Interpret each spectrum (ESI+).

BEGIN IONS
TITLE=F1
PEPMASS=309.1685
81.070 18 C6H9+
93.070 24 C7H9+
95.049 14 C6H7O+
95.086 17 C7H11+
99.044 22 C5H7O2+
105.070 14 C8H9+
107.086 21 C8H11+
109.065 23 C7H9O+
111.081 14 C7H11O+
119.086 16 C9H11+
121.101 21 C9H13+
123.081 22 C8H11O+
125.096 14 C8H13O+
127.075 18 C7H11O2+
135.081 15 C9H11O+
139.075 17 C8H11O2+
163.112 14 C11H15O+
273.149 12
273.185 13
291.159 16
291.196 20
309.168 100 precursor
END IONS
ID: Best ion formula, uncertain: C15H26NaO5+. A better scan would help confirm this. Elutes at 559 s.

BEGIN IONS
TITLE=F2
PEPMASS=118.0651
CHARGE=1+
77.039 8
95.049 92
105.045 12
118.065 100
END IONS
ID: Best ion formula, uncertain: C8H8N+. Elutes at 560 s.

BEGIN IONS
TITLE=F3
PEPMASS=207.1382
91.054 52 C7H7+
93.070 15 C7H9+
95.049 17 C6H7O+
105.070 15 C8H9+
119.049 73 C8H7O+
119.086 15 C9H11+
121.065 23 C8H9O+
123.044 16 C7H7O2+
123.080 16 C8H11O+
136.052 30 C8H8O2+•
146.036 20
147.044 62
147.117 14 C11H15+
149.024 40
149.060 15 C9H9O2+
149.096 35 C10H13O+
151.076 43 C9H11O2+
164.047 100
174.031 27
179.070 84
192.042 37
207.138 37 precursor
END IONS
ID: Composition C13H19O2+; not identified further. Elutes at 561 s.

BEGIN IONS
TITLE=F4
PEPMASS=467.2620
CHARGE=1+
99.044 2 C5H7O2+
109.065 2 C7H9O+
123.042 2 C5H8NaO2+
165.090 2 C8H14NaO2+
167.069 2 C7H12NaO3+
195.100 2 C9H16NaO3+
207.099 2 C10H16NaO3+
225.111 2 C10H18NaO4+
249.145 2
251.089 2 C11H16NaO5+
251.126 12 C12H20NaO4+
265.141 3 C13H22NaO4+
291.157 3 C15H24NaO4+
295.152 2 C14H24NaO5+
309.167 9 C15H26NaO5+
335.183 2 C17H28NaO5+
351.178 10 C17H28NaO6+
367.211 3
409.221 5
437.253 2 C22H38NaO7+
449.253 10 C23H38NaO7+
467.263 100 precursor
END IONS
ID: Likely formula C23H40O8 ([M+Na]+, ion C23H40NaO8+). A better scan would help confirm this. Elutes at 562 s.

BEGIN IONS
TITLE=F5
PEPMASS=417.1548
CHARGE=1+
79.055 3
81.070 3
95.049 3
103.054 4
107.049 5 C7H7O+
109.065 3
117.070 4 C9H9+
123.044 5 C7H7O2+
131.049 5 C9H7O+
145.065 8 C10H9O+
148.052 2
163.076 5 C10H11O2+
167.071 100 C9H11O3+
171.066 3
173.060 16 C11H9O2+
181.050 48 C9H9O4+
191.070 17 C11H11O3+
205.086 5 C12H13O3+
233.081 9 C13H13O4+
235.097 4
387.144 10 C21H23O7+
417.152 19 precursor
END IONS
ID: [M+H-H2O]+ of C22H26O9; best candidate, uncertain: Ciwujiatone, COc1cc(C(=O)C2COC(c3cc(OC)c(O)c(OC)c3)C2CO)cc(OC)c1O. Likely class: Furanoid lignans. Elutes at 562 s.
Candidates for C22H26O9 [M+H-H2O]+, with the chance of each: Ciwujiatone, COc1cc(C(=O)C2COC(c3cc(OC)c(O)c(OC)c3)C2CO)cc(OC)c1O, p=0.57; COc1cc(C2OCC3C2COC3(O)c2cc(OC)c(O)c(OC)c2)cc(OC)c1O (in silico), p=0.03; not listed, p=0.40

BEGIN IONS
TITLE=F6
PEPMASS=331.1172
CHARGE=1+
137.060 7 C8H9O2+
153.070 5 C12H9+
155.107 6
165.070 9 C13H9+
181.065 7 C13H9O+
183.081 9 C13H11O+
209.057 6
210.068 7 C14H10O2+•
211.076 11 C14H11O2+
213.055 5 C13H9O3+
225.091 4 C15H13O2+
228.078 5 C14H12O3+•
238.063 6 C15H10O3+•
243.102 4 C15H15O3+
253.086 6 C16H13O3+
255.064 6
256.073 4 C15H12O4+•
270.084 8
271.097 10 C16H15O4+
299.091 6 C17H15O5+
316.090 26
331.117 100 precursor
END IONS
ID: Likely formula C18H18O6 ([M+H]+, ion C18H19O6+). A better scan would help confirm this. Elutes at 568 s.

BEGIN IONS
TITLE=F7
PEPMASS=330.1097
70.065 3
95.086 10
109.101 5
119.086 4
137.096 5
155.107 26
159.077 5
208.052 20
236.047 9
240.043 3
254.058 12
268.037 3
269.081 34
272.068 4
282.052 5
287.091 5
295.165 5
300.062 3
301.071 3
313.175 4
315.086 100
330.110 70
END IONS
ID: Low-mass fragments fit 159.077 C6H11N2O3+, 155.107 C9H15O2+, 109.101 C8H13+, 95.086 C7H11+. Ranked ion formulas (unconfirmed): C14H21NO6P+ (89% of fragment height); C16H16N3O5+ (93% of fragment height). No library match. Elutes at 568 s.

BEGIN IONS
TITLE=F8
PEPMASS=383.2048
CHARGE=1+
80.024 12
95.086 7 C7H11+
99.044 8 C5H7O2+
101.060 6 C5H9O2+
123.042 100 C5H8NaO2+
123.081 6 C8H11O+
167.068 18 C7H12NaO3+
225.110 7 C10H18NaO4+
247.076 7
248.083 8
263.107 7
276.078 6
291.101 13
293.081 9
323.127 9
337.107 16
351.123 18
352.132 13
353.103 10
365.195 7 C18H30NaO6+
368.126 11
383.203 43 precursor
END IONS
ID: Likely formula C18H32O7 ([M+Na]+, ion C18H32NaO7+). A better scan would help confirm this. Elutes at 568 s.

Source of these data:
Source: Solanum lycopersicum
Acquired on: Q Exactive
Run details: method: Scherzo column, positive ESI, Q Exactive; material: Placenta; extract: methanol-water (1:1)
Title: Tomato Endophyte Positive Mode
Accession: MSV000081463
